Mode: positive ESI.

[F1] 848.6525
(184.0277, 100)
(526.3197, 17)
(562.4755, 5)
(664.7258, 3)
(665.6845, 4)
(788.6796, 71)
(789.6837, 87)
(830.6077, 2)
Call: Ion formula probably C50H91NO7P+. This scan alone may not settle the call. Retention time: 22.9 min.

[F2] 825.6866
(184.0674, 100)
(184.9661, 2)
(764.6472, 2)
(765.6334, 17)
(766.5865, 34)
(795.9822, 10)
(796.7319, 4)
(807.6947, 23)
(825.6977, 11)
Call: Ion formula C48H94N2O6P+; adduct and structure open. This scan alone may not settle the call. Retention time: 22.9 min.

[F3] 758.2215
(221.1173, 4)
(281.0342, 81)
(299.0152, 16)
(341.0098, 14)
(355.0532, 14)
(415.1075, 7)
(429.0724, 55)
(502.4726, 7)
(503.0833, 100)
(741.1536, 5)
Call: Likely siloxane background ion. This scan alone may not settle the call. Retention time: 22.9 min.

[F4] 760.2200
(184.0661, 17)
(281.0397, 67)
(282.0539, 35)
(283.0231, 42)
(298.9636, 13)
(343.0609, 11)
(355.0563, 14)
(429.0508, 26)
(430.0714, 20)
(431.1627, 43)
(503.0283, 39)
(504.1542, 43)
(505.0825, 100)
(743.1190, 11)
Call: Likely siloxane background ion. This scan alone may not settle the call. Retention time: 22.9 min.

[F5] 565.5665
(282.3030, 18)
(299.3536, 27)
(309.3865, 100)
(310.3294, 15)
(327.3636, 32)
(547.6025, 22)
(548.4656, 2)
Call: Ion formula C36H73N2O2+; adduct and structure open. This scan alone may not settle the call. Some main peaks are unassigned, so the spectrum may be mixed. Retention time: 23.0 min.

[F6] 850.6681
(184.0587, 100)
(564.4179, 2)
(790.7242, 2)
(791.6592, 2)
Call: Ion formula probably C50H93NO7P+. Retention time: 23.0 min.

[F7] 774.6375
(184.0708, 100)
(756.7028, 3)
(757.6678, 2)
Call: Ion formula probably C44H89NO7P+. Retention time: 23.1 min.

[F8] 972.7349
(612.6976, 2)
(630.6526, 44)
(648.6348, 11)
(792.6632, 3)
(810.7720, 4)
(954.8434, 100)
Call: Ion formula probably C54H102NO13+. Some main peaks are unassigned, so the spectrum may be mixed. Retention time: 23.1 min.

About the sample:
MS platform: LTQ Velos ETD
Study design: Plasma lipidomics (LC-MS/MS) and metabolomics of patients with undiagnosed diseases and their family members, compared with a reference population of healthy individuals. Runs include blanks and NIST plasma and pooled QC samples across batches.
Method: LC-MS/MS lipidomics, positive mode
Run type: pooled QC
Dataset: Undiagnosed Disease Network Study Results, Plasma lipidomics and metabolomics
